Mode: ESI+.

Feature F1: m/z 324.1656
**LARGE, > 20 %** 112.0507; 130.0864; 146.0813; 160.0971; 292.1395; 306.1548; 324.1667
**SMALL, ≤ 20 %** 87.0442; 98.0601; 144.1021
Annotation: Mass differences fit H2O to 306.1548, CH4O to 292.1395, C6H12O6 to 144.1021. Ion C13H26NO8+, likely [M+H]+ of C13H25NO8; structure open. A better scan would help confirm this. It comes off at 0.9 min.

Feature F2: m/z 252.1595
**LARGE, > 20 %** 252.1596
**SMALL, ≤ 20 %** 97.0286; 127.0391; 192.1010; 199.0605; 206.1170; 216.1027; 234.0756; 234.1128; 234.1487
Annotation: Mass differences fit H2O to 234.1487, C2H6O to 206.1170. Composition C14H22NO3+; not identified further. It comes off at 1.0 min.

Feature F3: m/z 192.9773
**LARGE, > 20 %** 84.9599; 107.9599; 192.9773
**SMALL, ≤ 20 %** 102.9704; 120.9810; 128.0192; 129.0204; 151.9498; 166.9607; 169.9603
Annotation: Probably not a sample metabolite as such: calcium adduct ion, CaC3H4N3O3Na+. It comes off at 0.6 min.

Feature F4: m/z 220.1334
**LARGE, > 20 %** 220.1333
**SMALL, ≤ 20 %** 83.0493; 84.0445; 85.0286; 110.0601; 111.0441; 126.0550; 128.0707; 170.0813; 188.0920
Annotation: Fragment formulas: 128.0707 C6H10NO2+, 126.0550 C6H8NO2+, 111.0441 C6H7O2+, 110.0601 C6H8NO+, 85.0286 C4H5O2+, 83.0493 C5H7O+. Ion C13H18NO2+, likely [M+H]+ of C13H17NO2; structure open. It comes off at 1.1 min.

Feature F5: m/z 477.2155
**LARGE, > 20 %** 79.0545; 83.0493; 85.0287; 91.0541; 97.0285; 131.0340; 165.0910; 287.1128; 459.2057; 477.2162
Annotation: Mass differences fit H2O to 459.2057. By mass alone: 97.0285 C5H5O2+, 91.0541 C7H7+, 83.0493 C5H7O+. Commonly read as 91.0541 (benzyl or tropylium), though other structures fit. Formula candidates: C22H37O9S+ (100% of fragment height). It comes off at 1.0 min.

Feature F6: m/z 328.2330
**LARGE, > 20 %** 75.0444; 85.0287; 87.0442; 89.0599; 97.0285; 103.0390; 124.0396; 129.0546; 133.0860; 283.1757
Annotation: Mass differences fit C2H7N to 283.1757. Ion formula probably C14H34NO7+. Likely class: Organooxygen compounds. A better scan would help confirm this. It comes off at 0.8 min.

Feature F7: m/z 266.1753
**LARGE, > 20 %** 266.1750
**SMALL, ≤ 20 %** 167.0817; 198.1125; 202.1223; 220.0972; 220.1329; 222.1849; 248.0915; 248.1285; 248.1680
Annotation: Mass differences fit C2H6O to 220.1329, C5H8 to 198.1125. Assigned ions: 220.1329 C13H18NO2+, 198.1125 C10H16NO3+. Composition C15H24NO3+; not identified further. It comes off at 0.7 min.

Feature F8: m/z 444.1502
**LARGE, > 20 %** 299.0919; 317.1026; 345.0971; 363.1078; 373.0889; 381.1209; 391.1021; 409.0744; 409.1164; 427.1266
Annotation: Ion C19H26NO11+, likely [M+NH4]+ of C19H22O11; structure open. It comes off at 0.8 min.

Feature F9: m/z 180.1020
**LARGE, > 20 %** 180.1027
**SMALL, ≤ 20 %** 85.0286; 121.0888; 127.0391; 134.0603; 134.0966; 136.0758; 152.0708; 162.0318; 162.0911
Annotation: Mass differences fit H2O to 162.0911, C2H4 to 152.0708, CH2O2 to 134.0966, C2H6O to 134.0603. By mass alone: 162.0911 C10H12NO+, 152.0708 C8H10NO2+, 85.0286 C4H5O2+. Formula candidates: C10H14NO2+ (59% of fragment height). The first would be C10H13NO2 as [M+H]+. It comes off at 0.9 min.

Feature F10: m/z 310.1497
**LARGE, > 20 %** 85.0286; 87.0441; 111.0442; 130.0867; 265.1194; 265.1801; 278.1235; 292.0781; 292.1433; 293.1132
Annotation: Mass differences fit CH4O to 278.1235, C6H12O6 to 130.0867. Ion C12H24NO8+, likely [M+H]+ of C12H23NO8; structure open. It comes off at 0.8 min.

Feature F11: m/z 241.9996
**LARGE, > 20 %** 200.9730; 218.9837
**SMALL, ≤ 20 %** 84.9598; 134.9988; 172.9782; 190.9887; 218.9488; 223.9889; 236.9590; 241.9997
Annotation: Likely inorganic or metal-containing ion. It comes off at 0.6 min.

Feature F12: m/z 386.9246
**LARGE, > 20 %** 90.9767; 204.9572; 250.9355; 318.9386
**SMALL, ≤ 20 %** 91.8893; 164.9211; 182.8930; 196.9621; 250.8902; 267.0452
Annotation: Likely inorganic or metal-containing ion. It comes off at 0.6 min.

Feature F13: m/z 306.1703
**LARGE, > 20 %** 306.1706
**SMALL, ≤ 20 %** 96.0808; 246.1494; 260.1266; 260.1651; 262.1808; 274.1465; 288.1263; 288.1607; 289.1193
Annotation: Mass differences fit H2O to 288.1607, CO2 to 262.1808, CH2O2 to 260.1651, C2H4O2 to 246.1494. Assigned ions: 262.1808 C16H24NO2+, 260.1651 C16H22NO2+, 246.1494 C15H20NO2+, 96.0808 C6H10N+. Composition C17H24NO4+; not identified further. It comes off at 0.7 min.

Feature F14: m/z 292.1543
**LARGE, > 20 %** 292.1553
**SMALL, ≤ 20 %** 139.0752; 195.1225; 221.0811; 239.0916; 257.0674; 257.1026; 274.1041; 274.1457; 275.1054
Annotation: Ion formula probably C16H22NO4+. A better scan would help confirm this. It comes off at 1.1 min.

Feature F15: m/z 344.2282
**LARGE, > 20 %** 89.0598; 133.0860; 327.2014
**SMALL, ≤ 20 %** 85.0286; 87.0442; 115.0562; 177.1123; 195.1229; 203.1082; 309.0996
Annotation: Mass differences fit NH3 to 327.2014. Likely heptaethylene glycol, OCCOCCOCCOCCOCCOCCOCCO or a close isomer (C14H30O8, [M+NH4]+). It comes off at 0.7 min.
Structure candidates for C14H30O8 [M+NH4]+, most likely first: heptaethylene glycol, OCCOCCOCCOCCOCCOCCOCCO, p=0.14 | not listed, p=0.86

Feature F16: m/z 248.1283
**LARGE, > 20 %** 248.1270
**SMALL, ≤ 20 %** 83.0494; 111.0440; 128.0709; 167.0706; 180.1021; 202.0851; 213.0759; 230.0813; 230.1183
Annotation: Mass differences fit H2O to 230.1183. Fragments: 230.1183 C14H16NO2+, 111.0440 C6H7O2+. Composition C14H18NO3+; not identified further. It comes off at 1.0 min.

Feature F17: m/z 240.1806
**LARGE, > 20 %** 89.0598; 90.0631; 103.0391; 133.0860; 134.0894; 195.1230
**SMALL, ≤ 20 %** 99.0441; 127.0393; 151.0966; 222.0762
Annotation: Mass differences fit C2H7N to 195.1230. Fragments: 195.1230 C8H19O5+, 103.0391 C4H7O3+, 99.0441 C5H7O2+, 89.0598 C4H9O2+. Ion C10H26NO5+, likely [M+NH4]+ of C10H22O5; structure open. It comes off at 0.8 min.

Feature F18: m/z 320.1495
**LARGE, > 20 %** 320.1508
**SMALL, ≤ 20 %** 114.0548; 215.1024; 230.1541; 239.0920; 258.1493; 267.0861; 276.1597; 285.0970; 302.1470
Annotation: Mass differences fit CO2 to 276.1597. Ion formula probably C17H22NO5+. A better scan would help confirm this. It comes off at 1.1 min.

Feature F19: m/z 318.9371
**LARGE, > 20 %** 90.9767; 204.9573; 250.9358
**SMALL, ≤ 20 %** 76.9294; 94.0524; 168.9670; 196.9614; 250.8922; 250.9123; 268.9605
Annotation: Likely inorganic or metal-containing ion. It comes off at 0.6 min.

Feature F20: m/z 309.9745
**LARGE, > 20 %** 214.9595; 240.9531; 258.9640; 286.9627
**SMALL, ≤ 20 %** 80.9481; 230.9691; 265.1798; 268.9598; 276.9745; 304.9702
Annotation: Likely inorganic or metal-containing ion. It comes off at 0.6 min.

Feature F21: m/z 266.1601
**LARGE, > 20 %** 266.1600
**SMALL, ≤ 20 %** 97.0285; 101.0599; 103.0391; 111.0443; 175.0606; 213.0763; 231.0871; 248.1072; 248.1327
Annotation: Ion formula probably C11H24NO6+. A better scan would help confirm this. It comes off at 0.9 min.

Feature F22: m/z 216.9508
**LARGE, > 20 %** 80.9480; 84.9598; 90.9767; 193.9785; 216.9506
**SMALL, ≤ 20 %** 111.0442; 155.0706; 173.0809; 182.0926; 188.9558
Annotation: Likely inorganic or metal-containing ion. It comes off at 0.6 min.

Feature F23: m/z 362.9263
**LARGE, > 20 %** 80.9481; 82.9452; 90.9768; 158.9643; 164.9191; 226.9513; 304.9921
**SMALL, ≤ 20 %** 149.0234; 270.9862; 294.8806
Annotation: Likely inorganic or metal-containing ion. It comes off at 0.6 min.

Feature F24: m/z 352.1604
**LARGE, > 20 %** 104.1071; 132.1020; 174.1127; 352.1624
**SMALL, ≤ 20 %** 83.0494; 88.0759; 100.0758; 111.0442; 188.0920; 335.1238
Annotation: Formula candidates: C14H26NO9+ (92% of fragment height). Under C14H26NO9+: fragments: 188.0920 C8H14NO4+, 174.1127 C8H16NO3+, 111.0442 C6H7O2+, 83.0494 C5H7O+. It comes off at 0.9 min.

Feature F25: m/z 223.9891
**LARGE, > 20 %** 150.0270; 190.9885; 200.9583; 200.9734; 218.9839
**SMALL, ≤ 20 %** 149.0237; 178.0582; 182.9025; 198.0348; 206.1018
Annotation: Likely inorganic or metal-containing ion. It comes off at 0.6 min.

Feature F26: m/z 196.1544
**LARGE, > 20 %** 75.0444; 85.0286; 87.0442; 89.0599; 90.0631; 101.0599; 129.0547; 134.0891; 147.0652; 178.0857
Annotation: Ion formula probably C8H22NO4+. It comes off at 1.0 min.

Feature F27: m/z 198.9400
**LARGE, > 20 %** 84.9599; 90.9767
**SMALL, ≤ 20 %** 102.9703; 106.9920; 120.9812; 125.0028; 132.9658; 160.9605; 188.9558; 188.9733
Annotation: Likely inorganic or metal-containing ion. It comes off at 0.6 min.

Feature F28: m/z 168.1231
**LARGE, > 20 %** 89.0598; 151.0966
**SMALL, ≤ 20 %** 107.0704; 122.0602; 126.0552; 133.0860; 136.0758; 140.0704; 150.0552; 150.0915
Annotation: Mass differences fit NH3 to 151.0966, H2O + NH3 to 133.0860. Likely Triethylene glycol, OCCOCCOCCO (C6H14O4, [M+NH4]+). Likely class: Organooxygen compounds. It comes off at 1.1 min.
Structure candidates for C6H14O4 [M+NH4]+, most likely first: Triethylene glycol, OCCOCCOCCO, p=0.81 | not listed, p=0.19

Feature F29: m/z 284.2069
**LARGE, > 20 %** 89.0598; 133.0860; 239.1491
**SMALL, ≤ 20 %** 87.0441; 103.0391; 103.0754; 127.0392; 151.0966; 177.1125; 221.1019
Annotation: Mass differences fit C2H7N to 239.1491. Peaks explained: 239.1491 C10H23O6+, 133.0860 C6H13O3+, 89.0598 C4H9O2+. Ion C12H30NO6+, likely [M+NH4]+ of C12H26O6; structure open. It comes off at 1.0 min.

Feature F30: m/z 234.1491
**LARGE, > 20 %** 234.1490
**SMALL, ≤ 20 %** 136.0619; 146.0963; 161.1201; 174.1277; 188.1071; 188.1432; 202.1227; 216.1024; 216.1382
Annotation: Mass differences fit H2O to 216.1382, CH4O to 202.1227, C2H6O to 188.1071, C2H4O2 to 174.1277. Fragments: 216.1382 C14H18NO+, 202.1227 C13H16NO+, 188.1071 C12H14NO+, 174.1277 C12H16N+. Composition C14H20NO2+; not identified further. It comes off at 0.7 min.

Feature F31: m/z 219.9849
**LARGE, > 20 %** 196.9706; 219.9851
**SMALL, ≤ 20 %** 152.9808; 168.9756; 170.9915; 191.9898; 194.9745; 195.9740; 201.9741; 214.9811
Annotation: Likely inorganic or metal-containing ion. It comes off at 0.6 min.

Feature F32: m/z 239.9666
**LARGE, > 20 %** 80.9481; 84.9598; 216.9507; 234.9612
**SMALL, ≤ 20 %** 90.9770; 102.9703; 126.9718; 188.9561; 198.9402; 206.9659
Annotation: Likely inorganic or metal-containing ion. It comes off at 0.6 min.

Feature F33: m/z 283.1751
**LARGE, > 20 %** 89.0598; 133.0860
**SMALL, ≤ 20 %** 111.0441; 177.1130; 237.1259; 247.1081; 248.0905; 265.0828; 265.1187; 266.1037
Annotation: By mass alone: 133.0860 C6H13O3+, 89.0598 C4H9O2+. Commonly read as 133.0860 (polyethylene glycol unit), 89.0598 (polyethylene glycol unit), though other structures fit. Formula candidates: C12H27O7+ (40% of fragment height). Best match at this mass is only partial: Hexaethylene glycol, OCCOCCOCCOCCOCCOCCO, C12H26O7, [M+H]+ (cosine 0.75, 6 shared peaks). It comes off at 1.1 min.

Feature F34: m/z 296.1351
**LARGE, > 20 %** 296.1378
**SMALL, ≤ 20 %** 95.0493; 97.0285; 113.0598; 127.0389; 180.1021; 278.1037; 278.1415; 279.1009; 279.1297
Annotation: By mass alone: 113.0598 C6H9O2+, 97.0285 C5H5O2+, 95.0493 C6H7O+. It comes off at 1.1 min.

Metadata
Source given for the study: Ocean Environmental Samples
Acquired on: Q Exactive
Method: Q Exactive LC-MS
Title: 220420 PlumesBlooms EnvMetabOrbi
